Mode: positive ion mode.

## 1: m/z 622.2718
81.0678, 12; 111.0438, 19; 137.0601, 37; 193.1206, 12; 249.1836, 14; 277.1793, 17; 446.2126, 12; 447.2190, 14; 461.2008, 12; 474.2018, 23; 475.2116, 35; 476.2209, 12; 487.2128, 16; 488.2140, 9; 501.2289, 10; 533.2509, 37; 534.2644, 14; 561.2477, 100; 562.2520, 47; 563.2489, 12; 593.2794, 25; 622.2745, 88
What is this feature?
Low-mass fragments fit 137.0601 C8H9O2+, 111.0438 C6H7O2+. Retention time: 25.7 min.

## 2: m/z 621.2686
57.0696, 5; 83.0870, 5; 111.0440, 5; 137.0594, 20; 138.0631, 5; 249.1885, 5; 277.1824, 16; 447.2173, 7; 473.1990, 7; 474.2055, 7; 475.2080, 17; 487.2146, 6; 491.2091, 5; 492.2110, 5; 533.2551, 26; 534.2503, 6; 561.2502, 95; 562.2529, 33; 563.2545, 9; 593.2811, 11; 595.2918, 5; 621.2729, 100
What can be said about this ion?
Neutral losses: C2H4O2 to 561.2502. Low-mass fragments fit 111.0440 C6H7O2+, 57.0696 C4H9+. Retention time: 25.8 min.

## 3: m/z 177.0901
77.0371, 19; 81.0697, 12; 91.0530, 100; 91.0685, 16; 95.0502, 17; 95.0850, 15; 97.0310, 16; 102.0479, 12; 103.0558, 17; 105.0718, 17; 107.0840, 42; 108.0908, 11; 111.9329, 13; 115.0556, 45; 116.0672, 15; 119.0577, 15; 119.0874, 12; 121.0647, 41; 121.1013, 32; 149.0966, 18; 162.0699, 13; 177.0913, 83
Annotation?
Neutral losses: CO to 149.0966. Main product ions: 149.0966 C10H13O+, 121.1013 C9H13+, 121.0647 C8H9O+, 95.0850 C7H11+, 81.0697 C6H9+. The ion is C11H13O2+. Retention time: 25.8 min.

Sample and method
Organism or sample type: Nepenthes x ventrata
Acquired on: Bruker Daltonics maXis series
Preparation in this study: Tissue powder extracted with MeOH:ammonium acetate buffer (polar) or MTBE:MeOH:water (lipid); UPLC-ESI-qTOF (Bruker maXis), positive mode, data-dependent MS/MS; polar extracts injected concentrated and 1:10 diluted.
Method: concentrated injection, positive mode
Time: 72 h
Extract: polar (methanol buffer)
Material: leaf blade
Treatment: untreated (no prey)
Project: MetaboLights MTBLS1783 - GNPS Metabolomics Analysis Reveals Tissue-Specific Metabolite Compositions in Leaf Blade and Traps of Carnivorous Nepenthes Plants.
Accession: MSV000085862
